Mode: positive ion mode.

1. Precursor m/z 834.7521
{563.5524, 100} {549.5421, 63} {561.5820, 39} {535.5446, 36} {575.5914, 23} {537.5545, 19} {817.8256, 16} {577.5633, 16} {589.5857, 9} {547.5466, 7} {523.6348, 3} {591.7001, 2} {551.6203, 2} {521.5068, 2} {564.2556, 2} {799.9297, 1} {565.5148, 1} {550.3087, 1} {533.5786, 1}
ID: Ion formula C52H100NO6+; adduct and structure open. A better scan would help confirm this. RT = 27.6 min

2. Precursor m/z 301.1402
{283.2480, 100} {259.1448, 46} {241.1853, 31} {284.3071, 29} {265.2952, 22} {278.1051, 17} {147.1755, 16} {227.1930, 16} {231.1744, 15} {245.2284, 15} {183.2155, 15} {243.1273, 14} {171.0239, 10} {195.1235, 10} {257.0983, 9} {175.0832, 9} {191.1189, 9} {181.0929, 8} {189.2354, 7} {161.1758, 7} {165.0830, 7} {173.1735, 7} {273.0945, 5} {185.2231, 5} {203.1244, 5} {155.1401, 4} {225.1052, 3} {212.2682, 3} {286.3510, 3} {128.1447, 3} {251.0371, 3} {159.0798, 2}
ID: Ion formula C16H22NaO4+; adduct and structure open. Another ion of the same compound would help confirm this. RT = 26.8 min

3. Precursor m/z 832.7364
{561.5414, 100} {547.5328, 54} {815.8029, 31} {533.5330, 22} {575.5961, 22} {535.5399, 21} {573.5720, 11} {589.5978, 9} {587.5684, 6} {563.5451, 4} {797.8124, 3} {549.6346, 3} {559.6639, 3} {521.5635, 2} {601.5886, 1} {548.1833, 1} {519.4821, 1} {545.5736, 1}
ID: Ion formula probably C52H98NO6+. A better scan would help confirm this. RT = 27.0 min

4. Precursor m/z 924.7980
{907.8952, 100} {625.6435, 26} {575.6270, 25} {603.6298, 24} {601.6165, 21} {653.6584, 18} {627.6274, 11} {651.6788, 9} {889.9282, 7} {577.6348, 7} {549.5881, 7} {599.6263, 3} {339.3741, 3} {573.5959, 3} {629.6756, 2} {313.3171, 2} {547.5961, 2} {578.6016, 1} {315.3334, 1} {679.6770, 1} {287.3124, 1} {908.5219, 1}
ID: Ion formula probably C59H106NO6+. Some main peaks are unassigned, so the spectrum may be mixed. RT = 27.6 min

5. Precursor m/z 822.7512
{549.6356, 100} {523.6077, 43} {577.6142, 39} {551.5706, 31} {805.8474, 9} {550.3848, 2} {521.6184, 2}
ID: Ion formula probably C51H100NO6+. A better scan would help confirm this. RT = 27.7 min

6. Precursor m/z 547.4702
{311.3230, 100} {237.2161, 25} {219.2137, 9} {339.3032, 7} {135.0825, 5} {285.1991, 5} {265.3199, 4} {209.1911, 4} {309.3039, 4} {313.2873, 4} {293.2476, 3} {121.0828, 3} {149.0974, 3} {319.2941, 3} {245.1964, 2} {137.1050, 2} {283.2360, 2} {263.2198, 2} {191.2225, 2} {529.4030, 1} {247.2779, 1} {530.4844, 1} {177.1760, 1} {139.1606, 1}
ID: Ion formula C35H63O4+; adduct and structure open. A better scan would help confirm this. Some main peaks are unassigned, so the spectrum may be mixed. RT = 26.9 min

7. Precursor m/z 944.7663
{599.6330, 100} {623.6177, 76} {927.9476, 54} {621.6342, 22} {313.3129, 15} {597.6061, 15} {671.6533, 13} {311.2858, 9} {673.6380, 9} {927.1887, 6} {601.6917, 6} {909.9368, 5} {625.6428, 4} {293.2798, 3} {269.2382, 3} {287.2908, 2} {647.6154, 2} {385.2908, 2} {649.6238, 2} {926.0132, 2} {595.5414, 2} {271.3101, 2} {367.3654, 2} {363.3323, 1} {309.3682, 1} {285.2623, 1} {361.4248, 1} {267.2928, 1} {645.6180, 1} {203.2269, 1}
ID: Ion formula probably C61H102NO6+. RT = 26.9 min

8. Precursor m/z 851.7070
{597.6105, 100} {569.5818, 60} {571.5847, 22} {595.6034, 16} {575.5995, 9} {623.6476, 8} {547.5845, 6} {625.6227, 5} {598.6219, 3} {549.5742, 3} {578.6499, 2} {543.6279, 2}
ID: Ion formula C53H96NaO6+; adduct and structure open. A better scan would help confirm this. RT = 27.3 min

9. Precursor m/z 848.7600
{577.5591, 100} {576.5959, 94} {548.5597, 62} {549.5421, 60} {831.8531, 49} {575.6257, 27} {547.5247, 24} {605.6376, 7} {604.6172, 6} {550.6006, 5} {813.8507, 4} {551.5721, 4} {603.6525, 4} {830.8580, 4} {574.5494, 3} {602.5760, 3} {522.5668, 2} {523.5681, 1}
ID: Ion formula C53H100NO6+; adduct and structure open. What was isolated is the M+2 isotope of that ion. RT = 27.3 min

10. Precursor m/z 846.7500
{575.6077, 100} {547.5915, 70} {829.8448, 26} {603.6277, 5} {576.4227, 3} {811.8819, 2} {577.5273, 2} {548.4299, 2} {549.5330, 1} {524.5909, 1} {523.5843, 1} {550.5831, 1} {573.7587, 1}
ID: Ion formula C53H100NO6+; adduct and structure open. A better scan would help confirm this. RT = 27.2 min

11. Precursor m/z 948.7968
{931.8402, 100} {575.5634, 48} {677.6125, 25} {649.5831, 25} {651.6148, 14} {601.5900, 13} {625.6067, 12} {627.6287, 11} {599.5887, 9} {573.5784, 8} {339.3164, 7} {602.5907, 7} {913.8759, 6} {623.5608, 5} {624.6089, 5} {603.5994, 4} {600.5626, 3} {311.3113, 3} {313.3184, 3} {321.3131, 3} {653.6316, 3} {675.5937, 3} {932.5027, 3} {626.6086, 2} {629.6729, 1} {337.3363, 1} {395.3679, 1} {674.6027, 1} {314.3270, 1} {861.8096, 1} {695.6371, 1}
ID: Ion formula probably C61H106NO6+. A better scan would help confirm this. RT = 27.3 min

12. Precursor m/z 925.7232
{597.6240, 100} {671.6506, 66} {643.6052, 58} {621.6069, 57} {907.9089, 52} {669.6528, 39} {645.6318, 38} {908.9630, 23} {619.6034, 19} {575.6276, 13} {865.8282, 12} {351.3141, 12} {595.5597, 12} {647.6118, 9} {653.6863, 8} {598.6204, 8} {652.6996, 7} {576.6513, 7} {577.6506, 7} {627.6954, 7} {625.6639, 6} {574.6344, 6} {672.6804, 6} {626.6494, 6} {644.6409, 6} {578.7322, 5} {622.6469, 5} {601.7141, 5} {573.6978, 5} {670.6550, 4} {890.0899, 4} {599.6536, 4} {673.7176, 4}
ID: Ion formula C59H98NaO6+; adduct and structure open. A better scan would help confirm this. RT = 27.1 min

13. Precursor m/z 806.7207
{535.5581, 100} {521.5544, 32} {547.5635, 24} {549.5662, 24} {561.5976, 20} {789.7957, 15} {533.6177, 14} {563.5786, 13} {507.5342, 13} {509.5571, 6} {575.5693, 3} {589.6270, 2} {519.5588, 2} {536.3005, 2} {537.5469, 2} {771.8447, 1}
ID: Ion formula probably C50H96NO6+. A better scan would help confirm this. RT = 27.0 min

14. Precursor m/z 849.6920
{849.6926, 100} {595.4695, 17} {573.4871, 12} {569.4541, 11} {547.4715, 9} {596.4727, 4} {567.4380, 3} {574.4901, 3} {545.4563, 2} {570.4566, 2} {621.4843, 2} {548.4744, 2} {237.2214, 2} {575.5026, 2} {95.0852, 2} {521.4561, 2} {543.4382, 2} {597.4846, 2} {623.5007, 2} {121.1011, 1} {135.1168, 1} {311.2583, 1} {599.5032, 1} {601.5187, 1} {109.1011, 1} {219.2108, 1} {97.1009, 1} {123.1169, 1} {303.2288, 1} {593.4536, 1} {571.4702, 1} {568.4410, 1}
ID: Ion formula probably C53H94NaO6+. RT = 26.9 min.
Peak assignments: 95.0852 C7H11+; 97.1009 C7H13+; 109.1011 C8H13+; 121.1011 C9H13+; 123.1169 C9H15+; 135.1168 C10H15+; 219.2108 C16H27+; 237.2214 C16H29O+; 303.2288 C18H32NaO2+; 311.2583 C19H35O3+; 521.4561 C33H61O4+; 545.4563 C35H61O4+; 547.4715 C35H63O4+; 597.4846 C37H66NaO4+; 599.5032 C39H67O4+; 601.5187 C39H69O4+; 621.4843 C39H66NaO4+; 849.6926 C53H94NaO6+ precursor

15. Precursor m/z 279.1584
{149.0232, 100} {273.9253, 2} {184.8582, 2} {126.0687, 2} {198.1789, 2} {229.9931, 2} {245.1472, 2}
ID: C16H23O4+; most likely C16H22O4 as [M+H]+. No structure assigned. Likely class: Benzene and substituted derivatives. RT = 26.7 min.
Ranked candidates for C16H22O4 [M+H]+: Dibutyl phthalate, CCCCOC(=O)c1ccccc1C(=O)OCCCC: 0.29; Diisobutyl phthalate, CC(C)COC(=O)c1ccccc1C(=O)OCC(C)C: 0.08; Octyl hydrogen phthalate, CCCCCCCCOC(=O)c1ccccc1C(=O)O: 0.06; other: 0.57
Peak assignments: 149.0232 C8H5O3+

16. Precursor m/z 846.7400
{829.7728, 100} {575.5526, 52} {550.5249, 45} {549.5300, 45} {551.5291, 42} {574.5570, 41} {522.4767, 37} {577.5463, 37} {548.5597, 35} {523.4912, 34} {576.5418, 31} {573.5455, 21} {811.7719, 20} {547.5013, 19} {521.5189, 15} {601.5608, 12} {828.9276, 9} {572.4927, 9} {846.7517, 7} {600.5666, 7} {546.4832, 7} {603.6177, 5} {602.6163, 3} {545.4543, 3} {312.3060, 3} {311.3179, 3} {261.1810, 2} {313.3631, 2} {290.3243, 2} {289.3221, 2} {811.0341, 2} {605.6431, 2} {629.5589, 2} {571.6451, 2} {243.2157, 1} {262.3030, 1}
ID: Ion formula probably C53H98NO6+. What was isolated is the M+2 isotope of that ion. RT = 27.0 min

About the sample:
Species: Homo sapiens
Instrument: LTQ Orbitrap Velos
Study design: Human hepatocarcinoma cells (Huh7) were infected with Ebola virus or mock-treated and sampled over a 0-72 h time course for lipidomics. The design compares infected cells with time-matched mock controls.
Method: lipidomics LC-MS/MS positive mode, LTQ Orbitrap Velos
Time: 8 h
Extract: chloroform/methanol lipid phase (MPLEx)
Material: hepatocarcinoma cell line cells
Treatment: mock infection (no virus)
Study: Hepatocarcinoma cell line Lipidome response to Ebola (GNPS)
